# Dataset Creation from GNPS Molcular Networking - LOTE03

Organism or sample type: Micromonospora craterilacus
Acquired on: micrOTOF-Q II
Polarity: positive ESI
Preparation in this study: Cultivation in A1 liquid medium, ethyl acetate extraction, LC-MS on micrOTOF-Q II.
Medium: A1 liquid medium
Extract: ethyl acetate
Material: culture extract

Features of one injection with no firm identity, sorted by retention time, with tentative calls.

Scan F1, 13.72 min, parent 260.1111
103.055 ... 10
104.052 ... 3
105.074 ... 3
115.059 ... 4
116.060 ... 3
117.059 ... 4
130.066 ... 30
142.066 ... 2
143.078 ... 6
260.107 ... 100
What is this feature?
Tentative formulas, best first: C15H18NOS+, score 0.73. The first would be C15H17NOS as [M+H]+. Assuming C15H18NOS+: assigned ions: 142.066 C10H8N+, 130.066 C9H8N+, 115.059 C6H11S+, 105.074 C5H13S+, 104.052 C4H10NS+, 103.055 C8H7+. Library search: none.

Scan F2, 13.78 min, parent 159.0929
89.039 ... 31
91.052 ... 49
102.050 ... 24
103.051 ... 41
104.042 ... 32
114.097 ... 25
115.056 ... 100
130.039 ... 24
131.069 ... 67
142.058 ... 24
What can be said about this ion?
Ion C10H11N2+, likely [M+H]+ of C10H10N2; structure open. Some main peaks are unassigned, so the spectrum may be mixed.

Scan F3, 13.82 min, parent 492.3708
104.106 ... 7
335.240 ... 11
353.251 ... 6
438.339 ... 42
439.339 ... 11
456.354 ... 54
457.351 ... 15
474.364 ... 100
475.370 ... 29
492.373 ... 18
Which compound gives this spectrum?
Ion C29H50NO5+, likely [M+H]+ of C29H49NO5; structure open. Class: Steroids and steroid derivatives. Confidence 0.86.
Fragment ions: 104.106: C5H14NO+; 438.339: C29H44NO2+ (loss of 3 H2O); 439.339: C26H47O5+ (loss of C3H3N); 474.364: C29H48NO4+ (loss of H2O); 492.373: C29H50NO5+ precursor

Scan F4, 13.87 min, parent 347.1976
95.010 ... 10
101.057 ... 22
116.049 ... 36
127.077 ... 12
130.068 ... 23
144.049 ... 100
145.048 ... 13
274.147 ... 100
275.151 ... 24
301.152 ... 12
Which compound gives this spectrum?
Losses from the precursor: C2H6O to 301.152. Low-mass fragments fit 127.077 C7H11O2+. No confident formula. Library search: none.

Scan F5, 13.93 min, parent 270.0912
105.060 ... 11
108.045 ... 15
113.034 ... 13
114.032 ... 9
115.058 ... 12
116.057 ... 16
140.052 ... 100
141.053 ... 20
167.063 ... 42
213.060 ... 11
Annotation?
Tentative formulas, best first: C11H16N3O3S+, score 0.49. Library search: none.

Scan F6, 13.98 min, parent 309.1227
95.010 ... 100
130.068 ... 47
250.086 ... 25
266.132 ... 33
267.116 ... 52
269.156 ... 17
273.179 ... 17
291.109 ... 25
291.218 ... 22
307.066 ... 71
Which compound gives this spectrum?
Losses from the precursor: H2O to 291.109. No confident formula. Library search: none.

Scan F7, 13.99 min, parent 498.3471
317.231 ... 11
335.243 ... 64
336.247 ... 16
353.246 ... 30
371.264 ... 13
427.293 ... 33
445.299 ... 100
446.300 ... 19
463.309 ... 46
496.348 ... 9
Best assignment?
Ion formula probably C27H48NO7+. This scan alone may not settle the call. Confidence 0.84.
Fragment ions: 317.231: C17H33O5+; 335.243: C17H35O6+; 353.246: C24H33O2+; 445.299: C27H41O5+ (loss of 2 H2O + NH3); 463.309: C27H43O6+ (loss of H2O + NH3)

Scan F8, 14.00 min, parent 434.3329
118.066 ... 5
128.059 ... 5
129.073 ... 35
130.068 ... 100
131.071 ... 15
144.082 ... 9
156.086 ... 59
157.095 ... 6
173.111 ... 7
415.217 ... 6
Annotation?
Ion formula probably C26H44NO4+. Another ion of the same compound would help confirm this. Some main peaks are unassigned, so the spectrum may be mixed.
